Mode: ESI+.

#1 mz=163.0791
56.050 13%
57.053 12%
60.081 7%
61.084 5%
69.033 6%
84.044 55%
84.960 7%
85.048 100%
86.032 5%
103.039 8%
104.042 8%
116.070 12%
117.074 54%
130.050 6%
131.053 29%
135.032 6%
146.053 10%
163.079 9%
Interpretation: Ion formula C6H12NO4+; adduct and structure open. The selected precursor is its M+1 isotope peak. tR 23 s.

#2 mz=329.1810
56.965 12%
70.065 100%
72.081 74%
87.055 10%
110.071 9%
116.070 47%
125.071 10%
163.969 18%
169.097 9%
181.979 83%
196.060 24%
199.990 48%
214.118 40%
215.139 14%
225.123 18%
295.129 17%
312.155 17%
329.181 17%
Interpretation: Tentatively Val-Asn-Pro, CC(C)C(N)C(=O)NC(CC(N)=O)C(=O)N1CCCC1C(=O)O or a related isomer (C14H24N4O5, [M+H]+). (p = 0.63). tR 34 s.
Structure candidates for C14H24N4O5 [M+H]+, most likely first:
Val-Asn-Pro, CC(C)C(N)C(=O)NC(CC(N)=O)C(=O)N1CCCC1C(=O)O: 0.63
none of these: 0.37
Assigned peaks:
70.065 C4H8N+
72.081 C4H10N+
87.055 C3H7N2O+
110.071 C5H8N3+
116.070 C5H10NO2+
125.071 C6H9N2O+
169.097 C8H13N2O2+
196.060 C9H10NO4+
214.118 C9H16N3O3+
215.139 C10H19N2O3+
225.123 C11H17N2O3+
312.155 C14H22N3O5+
329.181 precursor

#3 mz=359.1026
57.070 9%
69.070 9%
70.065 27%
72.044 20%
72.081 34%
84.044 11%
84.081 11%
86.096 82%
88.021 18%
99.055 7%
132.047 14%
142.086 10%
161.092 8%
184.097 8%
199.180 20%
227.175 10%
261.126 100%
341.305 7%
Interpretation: Tentatively Phosphopantetheine, CC(C)(COP(=O)(O)O)C(O)C(=O)NCCC(=O)NCCS (C11H23N2O7PS, [M+H]+). Class: Organic phosphoric acids and derivatives. (p = 0.70). tR 70 s.
Structure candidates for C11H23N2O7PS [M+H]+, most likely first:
Phosphopantetheine, CC(C)(COP(=O)(O)O)C(O)C(=O)NCCC(=O)NCCS: 0.70
4'-Phosphopantetheine, CC(C)(COO[PH](=O)O)C(O)C(=O)NCCC(=O)NCCS: 0.08
none of these: 0.22
Assigned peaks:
57.070 C4H9+
69.070 C5H9+
70.065 C4H8N+
72.044 C3H6NO+
72.081 C4H10N+
84.044 C4H6NO+
84.081 C5H10N+
86.096 C5H12N+
88.021 C3H6NS+
99.055 C4H7N2O+
132.047 C5H10NOS+
142.086 C7H12NO2+
161.092 C6H13N2O3+
184.097 C9H14NO3+
261.126 C11H21N2O3S+

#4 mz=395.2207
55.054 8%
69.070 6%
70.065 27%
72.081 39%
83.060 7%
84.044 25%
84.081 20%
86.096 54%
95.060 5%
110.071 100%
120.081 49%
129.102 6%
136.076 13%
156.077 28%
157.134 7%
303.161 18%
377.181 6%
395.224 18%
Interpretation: By mass alone: 156.077 C6H10N3O2+, 136.076 C8H10NO+, 129.102 C6H13N2O+, 120.081 C8H10N+, 110.071 C5H8N3+, 95.060 C5H7N2+, 86.096 C5H12N+, 84.081 C5H10N+, 84.044 C4H6NO+, 83.060 C4H7N2+, 72.081 C4H10N+, 70.065 C4H8N+, 69.070 C5H9+, 55.054 C4H7+. No confident formula. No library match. tR 85 s.

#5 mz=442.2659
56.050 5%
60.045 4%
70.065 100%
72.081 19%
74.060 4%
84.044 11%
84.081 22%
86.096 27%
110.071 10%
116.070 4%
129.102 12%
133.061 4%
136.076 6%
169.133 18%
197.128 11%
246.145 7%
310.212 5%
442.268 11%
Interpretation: Ion formula probably C20H36N5O6+. Another ion of the same compound would help confirm this. (p = 0.83). tR 127 s.
Assigned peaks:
56.050 C3H6N+
60.045 C2H6NO+
70.065 C4H8N+
72.081 C4H10N+
84.044 C4H6NO+
84.081 C5H10N+
86.096 C5H12N+
110.071 C5H8N3+
129.102 C6H13N2O+
133.061 C4H9N2O3+
136.076 C8H10NO+
169.133 C9H17N2O+
197.128 C10H17N2O2+
246.145 C10H20N3O4+
310.212 C16H28N3O3+
442.268 precursor

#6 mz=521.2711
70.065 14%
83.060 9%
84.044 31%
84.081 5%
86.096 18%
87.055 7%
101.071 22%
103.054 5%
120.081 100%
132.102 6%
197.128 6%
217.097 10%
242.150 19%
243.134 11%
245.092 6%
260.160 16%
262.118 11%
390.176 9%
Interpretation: Candidate ion formulas, none certain: C24H37N6O7+ 0.71. The first would be C24H36N6O7 as [M+H]+. If C24H37N6O7+: fragment formulas: 390.176 C18H24N5O5+, 262.118 C13H16N3O3+, 260.160 C11H22N3O4+, 245.092 C13H13N2O3+, 243.134 C11H19N2O4+, 242.150 C11H20N3O3+, 217.097 C12H13N2O2+, 197.128 C10H17N2O2+, 132.102 C6H14NO2+, 120.081 C8H10N+, 103.054 C8H7+, 101.071 C4H9N2O+, 87.055 C3H7N2O+, 86.096 C5H12N+, 84.081 C5H10N+, 84.044 C4H6NO+, 83.060 C4H7N2+, 70.065 C4H8N+. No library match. tR 135 s.

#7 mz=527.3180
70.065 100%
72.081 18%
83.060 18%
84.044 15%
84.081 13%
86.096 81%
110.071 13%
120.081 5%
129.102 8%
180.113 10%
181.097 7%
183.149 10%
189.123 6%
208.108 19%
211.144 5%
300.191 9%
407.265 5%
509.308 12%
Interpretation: Neutral losses: H2O to 509.308. Candidate ion formulas, none certain: C24H43N6O7+ 0.52. The first would be C24H42N6O7 as [M+H]+. If C24H43N6O7+: main product ions: 509.308 C24H41N6O6+, 407.265 C21H35N4O4+, 300.191 C14H26N3O4+, 211.144 C11H19N2O2+, 208.108 C10H14N3O2+, 189.123 C8H17N2O3+, 183.149 C10H19N2O+, 181.097 C9H13N2O2+, 180.113 C9H14N3O+, 129.102 C6H13N2O+, 120.081 C8H10N+, 110.071 C5H8N3+, 86.096 C5H12N+, 84.081 C5H10N+, 84.044 C4H6NO+, 83.060 C4H7N2+, 72.081 C4H10N+, 70.065 C4H8N+. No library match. tR 136 s.

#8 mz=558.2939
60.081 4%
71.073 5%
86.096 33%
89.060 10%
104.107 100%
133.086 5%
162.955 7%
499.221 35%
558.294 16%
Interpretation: A weak lead: LPC 18:2, C26H50NO7P, [M+K]+. (p = 0.57). tR 174 s.
Assigned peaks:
60.081 C3H10N+
86.096 C5H12N+
104.107 C5H14NO+
162.955 C2H5KO4P+
499.221 C23H41KO7P+
558.294 precursor

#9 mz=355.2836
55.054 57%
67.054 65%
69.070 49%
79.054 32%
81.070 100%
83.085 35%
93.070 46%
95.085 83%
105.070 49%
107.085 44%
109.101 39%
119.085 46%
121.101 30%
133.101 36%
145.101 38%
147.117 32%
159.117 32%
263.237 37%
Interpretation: Likely formula C21H38O4 ([M+H]+, ion C21H39O4+). (p = 0.91). tR 175 s.
Assigned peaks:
55.054 C4H7+
67.054 C5H7+
69.070 C5H9+
79.054 C6H7+
81.070 C6H9+
83.085 C6H11+
93.070 C7H9+
95.085 C7H11+
105.070 C8H9+
107.085 C8H11+
109.101 C8H13+
119.085 C9H11+
121.101 C9H13+
133.101 C10H13+
145.101 C11H13+
147.117 C11H15+
159.117 C12H15+
263.237 C18H31O+

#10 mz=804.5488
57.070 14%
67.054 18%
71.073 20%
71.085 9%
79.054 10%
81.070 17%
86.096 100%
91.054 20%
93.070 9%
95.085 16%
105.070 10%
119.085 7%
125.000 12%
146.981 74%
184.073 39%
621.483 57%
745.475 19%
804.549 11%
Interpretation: Likely formula C44H80NO8P ([M+Na]+, ion C44H80NNaO8P+). Class: Glycerophospholipids. (p = 0.74). tR 196 s.
Assigned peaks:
57.070 C4H9+
67.054 C5H7+
71.085 C5H11+
79.054 C6H7+
81.070 C6H9+
86.096 C5H12N+
91.054 C7H7+
93.070 C7H9+
95.085 C7H11+
105.070 C8H9+
119.085 C9H11+
146.981 C2H5NaO4P+
745.475 C41H71NaO8P+
804.549 precursor

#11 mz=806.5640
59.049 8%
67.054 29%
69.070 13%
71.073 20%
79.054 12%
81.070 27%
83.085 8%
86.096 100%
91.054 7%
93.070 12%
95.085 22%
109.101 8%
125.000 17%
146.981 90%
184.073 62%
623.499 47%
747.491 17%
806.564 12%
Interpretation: Likely formula C44H82NO8P ([M+Na]+, ion C44H82NNaO8P+). Class: Glycerophospholipids. (p = 0.81). tR 207 s.
Assigned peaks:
59.049 C3H7O+
67.054 C5H7+
69.070 C5H9+
79.054 C6H7+
81.070 C6H9+
83.085 C6H11+
86.096 C5H12N+
91.054 C7H7+
93.070 C7H9+
95.085 C7H11+
109.101 C8H13+
146.981 C2H5NaO4P+
747.491 C41H73NaO8P+
806.564 precursor

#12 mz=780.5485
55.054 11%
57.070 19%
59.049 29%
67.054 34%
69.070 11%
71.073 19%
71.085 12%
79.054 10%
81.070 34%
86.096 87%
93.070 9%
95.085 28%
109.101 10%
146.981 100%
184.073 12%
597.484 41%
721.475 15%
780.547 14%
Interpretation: Likely formula C42H80NO8P ([M+Na]+, ion C42H80NNaO8P+). Class: Glycerophospholipids. (p = 0.90). tR 208 s.
Assigned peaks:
55.054 C4H7+
57.070 C4H9+
59.049 C3H7O+
67.054 C5H7+
69.070 C5H9+
71.085 C5H11+
79.054 C6H7+
81.070 C6H9+
86.096 C5H12N+
93.070 C7H9+
95.085 C7H11+
109.101 C8H13+
146.981 C2H5NaO4P+
721.475 C39H71NaO8P+
780.547 precursor

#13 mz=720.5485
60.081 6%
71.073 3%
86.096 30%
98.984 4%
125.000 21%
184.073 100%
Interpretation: By mass alone: 86.096 C5H12N+, 60.081 C3H10N+. No confident formula. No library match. tR 210 s.

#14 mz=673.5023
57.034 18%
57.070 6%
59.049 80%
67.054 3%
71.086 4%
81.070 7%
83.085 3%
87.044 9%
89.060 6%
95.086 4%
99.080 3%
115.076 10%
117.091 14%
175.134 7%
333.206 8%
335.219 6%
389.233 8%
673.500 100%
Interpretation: Ion formula probably C41H69O7+. (p = 0.66). tR 230 s.
Assigned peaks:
57.034 C3H5O+
57.070 C4H9+
59.049 C3H7O+
67.054 C5H7+
71.086 C5H11+
81.070 C6H9+
87.044 C4H7O2+
95.086 C7H11+
99.080 C6H11O+
115.076 C6H11O2+
117.091 C6H13O2+
333.206 C20H29O4+
389.233 C23H33O5+
673.500 precursor

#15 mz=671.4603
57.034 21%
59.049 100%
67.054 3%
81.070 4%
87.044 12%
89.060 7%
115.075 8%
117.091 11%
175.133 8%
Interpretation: By mass alone: 117.091 C6H13O2+, 115.075 C6H11O2+, 89.060 C4H9O2+, 87.044 C4H7O2+, 59.049 C3H7O+, 57.034 C3H5O+. Candidate ion formulas, none certain: C32H68N2O10P+ 0.15. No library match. tR 232 s.

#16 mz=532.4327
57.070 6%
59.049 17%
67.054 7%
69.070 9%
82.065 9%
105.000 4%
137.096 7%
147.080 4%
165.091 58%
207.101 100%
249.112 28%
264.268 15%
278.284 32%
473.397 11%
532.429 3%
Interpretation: By mass alone: 137.096 C9H13O+, 82.065 C5H8N+, 69.070 C5H9+, 67.054 C5H7+, 59.049 C3H7O+, 57.070 C4H9+. No confident formula. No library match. tR 241 s.

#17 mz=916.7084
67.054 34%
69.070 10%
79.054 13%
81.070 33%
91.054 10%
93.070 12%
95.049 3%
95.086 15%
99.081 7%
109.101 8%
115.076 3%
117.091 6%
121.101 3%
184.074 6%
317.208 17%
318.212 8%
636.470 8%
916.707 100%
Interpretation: Ion formula probably C57H96NaO7+. tR 245 s.

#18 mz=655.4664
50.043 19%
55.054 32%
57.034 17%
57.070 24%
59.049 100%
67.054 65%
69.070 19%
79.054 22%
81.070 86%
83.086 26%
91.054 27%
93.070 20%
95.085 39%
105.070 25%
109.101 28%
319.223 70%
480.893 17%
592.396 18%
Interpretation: Candidate ion formulas, none certain: C39H63N2O6+ 0.53. If C39H63N2O6+: fragments: 319.223 C15H31N2O5+, 109.101 C8H13+, 105.070 C8H9+, 95.085 C7H11+, 93.070 C7H9+, 91.054 C7H7+, 83.086 C6H11+, 81.070 C6H9+, 79.054 C6H7+, 69.070 C5H9+, 67.054 C5H7+, 59.049 C3H7O+, 57.070 C4H9+, 57.034 C3H5O+, 55.054 C4H7+. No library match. tR 251 s.

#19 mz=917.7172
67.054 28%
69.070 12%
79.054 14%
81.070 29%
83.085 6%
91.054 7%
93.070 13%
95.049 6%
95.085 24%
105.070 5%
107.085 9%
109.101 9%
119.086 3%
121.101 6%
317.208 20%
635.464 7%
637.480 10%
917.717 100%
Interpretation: Ion formula probably C57H98NaO7+. tR 317 s.
Assigned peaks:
67.054 C5H7+
69.070 C5H9+
79.054 C6H7+
81.070 C6H9+
83.085 C6H11+
91.054 C7H7+
93.070 C7H9+
95.049 C6H7O+
95.085 C7H11+
105.070 C8H9+
107.085 C8H11+
109.101 C8H13+
119.086 C9H11+
121.101 C9H13+
317.208 C18H30NaO3+
917.717 precursor

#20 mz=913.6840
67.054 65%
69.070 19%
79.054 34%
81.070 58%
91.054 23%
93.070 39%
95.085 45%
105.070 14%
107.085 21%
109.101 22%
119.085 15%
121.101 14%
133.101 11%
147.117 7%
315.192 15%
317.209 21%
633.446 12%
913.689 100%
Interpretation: Ion formula probably C57H94NaO7+. tR 322 s.
Assigned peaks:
67.054 C5H7+
69.070 C5H9+
79.054 C6H7+
81.070 C6H9+
91.054 C7H7+
93.070 C7H9+
95.085 C7H11+
105.070 C8H9+
107.085 C8H11+
109.101 C8H13+
119.085 C9H11+
121.101 C9H13+
133.101 C10H13+
147.117 C11H15+
315.192 C18H28NaO3+
317.209 C18H30NaO3+
633.446 C39H62NaO5+
913.689 precursor

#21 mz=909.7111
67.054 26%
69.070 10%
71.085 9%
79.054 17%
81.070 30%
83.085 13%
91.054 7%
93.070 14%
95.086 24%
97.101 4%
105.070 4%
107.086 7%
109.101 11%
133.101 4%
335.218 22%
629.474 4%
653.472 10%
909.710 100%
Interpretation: By mass alone: 133.101 C10H13+, 109.101 C8H13+, 107.086 C8H11+, 105.070 C8H9+, 97.101 C7H13+, 95.086 C7H11+, 93.070 C7H9+, 91.054 C7H7+, 83.085 C6H11+, 81.070 C6H9+, 79.054 C6H7+, 71.085 C5H11+, 69.070 C5H9+, 67.054 C5H7+. No confident formula. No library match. tR 326 s.

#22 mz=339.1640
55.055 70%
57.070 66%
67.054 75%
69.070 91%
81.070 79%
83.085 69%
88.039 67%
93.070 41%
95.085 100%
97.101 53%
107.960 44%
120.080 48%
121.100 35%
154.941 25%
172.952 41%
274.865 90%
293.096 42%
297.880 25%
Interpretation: By mass alone: 120.080 C8H10N+, 97.101 C7H13+, 95.085 C7H11+, 93.070 C7H9+, 88.039 C3H6NO2+, 83.085 C6H11+, 81.070 C6H9+, 69.070 C5H9+, 67.054 C5H7+, 57.070 C4H9+, 55.055 C4H7+. No confident formula. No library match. tR 348 s.

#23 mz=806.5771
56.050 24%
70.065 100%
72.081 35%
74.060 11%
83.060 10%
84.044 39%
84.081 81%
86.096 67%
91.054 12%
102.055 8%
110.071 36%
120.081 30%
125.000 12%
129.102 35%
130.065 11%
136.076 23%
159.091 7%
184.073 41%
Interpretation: By mass alone: 159.091 C10H11N2+, 136.076 C8H10NO+, 130.065 C9H8N+, 129.102 C6H13N2O+, 120.081 C8H10N+, 110.071 C5H8N3+, 102.055 C4H8NO2+, 91.054 C7H7+, 86.096 C5H12N+, 84.081 C5H10N+, 84.044 C4H6NO+, 83.060 C4H7N2+, 74.060 C3H8NO+, 72.081 C4H10N+, 70.065 C4H8N+, 56.050 C3H6N+. No confident formula. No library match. tR 356 s.

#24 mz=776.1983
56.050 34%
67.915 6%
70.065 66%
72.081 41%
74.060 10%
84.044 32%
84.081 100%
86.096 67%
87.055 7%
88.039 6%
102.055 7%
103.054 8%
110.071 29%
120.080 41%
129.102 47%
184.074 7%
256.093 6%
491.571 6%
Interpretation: By mass alone: 129.102 C6H13N2O+, 120.080 C8H10N+, 110.071 C5H8N3+, 103.054 C8H7+, 102.055 C4H8NO2+, 88.039 C3H6NO2+, 87.055 C3H7N2O+, 86.096 C5H12N+, 84.081 C5H10N+, 84.044 C4H6NO+, 74.060 C3H8NO+, 72.081 C4H10N+, 70.065 C4H8N+, 56.050 C3H6N+. No confident formula. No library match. tR 364 s.

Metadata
Species: Mus musculus
Acquired on: Q Exactive
Material: stomach tissue
Time: 12 days
Method: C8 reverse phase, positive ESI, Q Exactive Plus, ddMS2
Health: Chagas disease (infected)
Stomach position: right
Data set: Mice GIMap Stomach Positive
Accession: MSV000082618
